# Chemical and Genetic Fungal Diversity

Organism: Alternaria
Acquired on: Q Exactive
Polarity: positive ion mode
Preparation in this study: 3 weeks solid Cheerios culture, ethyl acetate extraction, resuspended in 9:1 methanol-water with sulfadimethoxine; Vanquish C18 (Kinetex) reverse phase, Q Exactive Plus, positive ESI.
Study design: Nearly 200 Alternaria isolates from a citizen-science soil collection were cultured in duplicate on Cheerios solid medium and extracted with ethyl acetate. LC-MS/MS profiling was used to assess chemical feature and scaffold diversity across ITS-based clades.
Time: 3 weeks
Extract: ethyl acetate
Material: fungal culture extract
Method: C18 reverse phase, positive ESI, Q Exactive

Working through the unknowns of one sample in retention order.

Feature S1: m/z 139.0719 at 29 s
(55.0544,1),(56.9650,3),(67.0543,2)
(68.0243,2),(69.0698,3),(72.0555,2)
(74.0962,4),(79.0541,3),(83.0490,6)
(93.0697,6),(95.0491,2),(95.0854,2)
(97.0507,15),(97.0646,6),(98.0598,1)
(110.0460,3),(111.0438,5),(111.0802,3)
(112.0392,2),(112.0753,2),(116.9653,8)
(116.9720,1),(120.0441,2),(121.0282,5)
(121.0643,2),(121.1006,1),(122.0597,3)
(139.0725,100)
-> Composition C4H7N6+; not identified further. A better scan would help confirm this.

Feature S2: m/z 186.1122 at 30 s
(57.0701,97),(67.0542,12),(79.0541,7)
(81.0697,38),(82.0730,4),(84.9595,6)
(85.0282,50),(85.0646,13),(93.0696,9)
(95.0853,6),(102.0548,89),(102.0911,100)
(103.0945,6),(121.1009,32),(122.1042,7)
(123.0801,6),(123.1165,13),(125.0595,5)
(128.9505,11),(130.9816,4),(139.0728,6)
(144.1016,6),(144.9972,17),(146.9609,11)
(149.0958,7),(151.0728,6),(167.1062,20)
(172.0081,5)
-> Likely formula C9H15NO3 ([M+H]+, ion C9H16NO3+). Confidence 0.82.
Peaks:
144.1016: C7H14NO2+ (C2H2O lost)
125.0595: C7H9O2+ (C2H7NO lost)
123.0801: C8H11O+ (CH5NO2 lost)
102.0911: C5H12NO+ (C4H4O2 lost)
102.0548: C4H8NO2+ (C5H8O lost)
95.0853: C7H11+ (C2H5NO3 lost)
93.0696: C7H9+ (C2H7NO3 lost)
85.0646: C5H9O+
85.0282: C4H5O2+
81.0697: C6H9+
79.0541: C6H7+
67.0542: C5H7+
57.0701: C4H9+
Structure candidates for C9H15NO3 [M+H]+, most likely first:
CC(=O)CC(=O)NC(=O)CC(C)C (in silico), p=0.07
2-methyl-N-(3-oxobutanoyl)butanamide, CCC(C)C(=O)NC(=O)CC(C)=O, p=0.06
N-(3-oxobutanoyl)pentanamide, CCCCC(=O)NC(=O)CC(C)=O, p=0.04
none of these, p=0.83

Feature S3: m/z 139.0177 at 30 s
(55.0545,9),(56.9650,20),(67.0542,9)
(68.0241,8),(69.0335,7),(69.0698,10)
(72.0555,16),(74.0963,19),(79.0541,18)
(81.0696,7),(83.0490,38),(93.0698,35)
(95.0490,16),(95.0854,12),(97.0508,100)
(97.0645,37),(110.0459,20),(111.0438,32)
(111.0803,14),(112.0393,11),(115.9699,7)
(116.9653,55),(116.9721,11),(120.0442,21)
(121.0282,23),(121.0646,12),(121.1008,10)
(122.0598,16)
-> By mass alone: 55.0545 C4H7+.

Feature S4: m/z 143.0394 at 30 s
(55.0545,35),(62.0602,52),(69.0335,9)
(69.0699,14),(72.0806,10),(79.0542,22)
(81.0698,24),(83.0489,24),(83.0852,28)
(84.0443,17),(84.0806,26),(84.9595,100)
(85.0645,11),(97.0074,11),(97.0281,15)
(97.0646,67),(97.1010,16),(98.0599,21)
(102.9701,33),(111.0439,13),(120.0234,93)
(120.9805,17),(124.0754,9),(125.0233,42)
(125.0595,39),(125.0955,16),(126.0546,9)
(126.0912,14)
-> By mass alone: 98.0599 C5H8NO+, 97.0646 C6H9O+, 84.0443 C4H6NO+, 83.0489 C5H7O+, 81.0698 C6H9+, 79.0542 C6H7+, 69.0699 C5H9+, 69.0335 C4H5O+. Possible markers: 84.0443 (glutamate or glutamine fragment).

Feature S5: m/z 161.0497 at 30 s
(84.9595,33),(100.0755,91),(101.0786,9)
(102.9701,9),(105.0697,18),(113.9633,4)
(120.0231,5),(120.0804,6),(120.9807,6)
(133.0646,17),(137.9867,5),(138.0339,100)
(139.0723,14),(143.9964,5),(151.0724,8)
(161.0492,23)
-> By mass alone: 100.0755 C5H10NO+.

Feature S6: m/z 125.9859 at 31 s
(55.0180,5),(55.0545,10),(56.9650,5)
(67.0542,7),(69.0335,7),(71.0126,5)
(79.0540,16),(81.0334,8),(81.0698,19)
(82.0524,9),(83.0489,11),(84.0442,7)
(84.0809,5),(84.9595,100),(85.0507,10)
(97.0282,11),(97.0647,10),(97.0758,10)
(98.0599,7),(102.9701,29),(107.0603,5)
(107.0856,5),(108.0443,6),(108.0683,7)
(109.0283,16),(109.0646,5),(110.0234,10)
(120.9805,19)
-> Unassigned.

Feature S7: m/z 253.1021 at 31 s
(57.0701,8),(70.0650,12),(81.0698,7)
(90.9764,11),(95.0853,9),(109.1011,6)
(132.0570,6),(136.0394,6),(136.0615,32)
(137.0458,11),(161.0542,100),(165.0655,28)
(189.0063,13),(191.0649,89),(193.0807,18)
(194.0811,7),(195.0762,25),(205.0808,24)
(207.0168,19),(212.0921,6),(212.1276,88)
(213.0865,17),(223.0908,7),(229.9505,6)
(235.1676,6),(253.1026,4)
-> Neutral losses: C2H4O2 to 193.0807. By mass alone: 136.0615 C5H6N5+, 109.1011 C8H13+, 95.0853 C7H11+, 81.0698 C6H9+, 70.0650 C4H8N+, 57.0701 C4H9+. Possible markers: 136.0615 (protonated adenine).

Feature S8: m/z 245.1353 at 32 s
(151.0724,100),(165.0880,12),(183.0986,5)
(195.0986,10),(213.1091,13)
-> Tentative composition C8H17N6O3+. A better scan would help confirm this. Confidence 0.66.
Peaks:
213.1091: C7H13N6O2+ (CH4O lost)
195.0986: C7H11N6O+ (CH6O2 lost)
183.0986: C6H11N6O+ (C2H6O2 lost)
165.0880: C6H9N6+ (C2H8O3 lost)
Structure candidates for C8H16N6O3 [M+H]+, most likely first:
COCNc1nc(NCO)nc(NCOC)n1, p=0.25
COCN(COC)c1nc(N)nc(NCO)n1, p=0.11
none of these, p=0.64
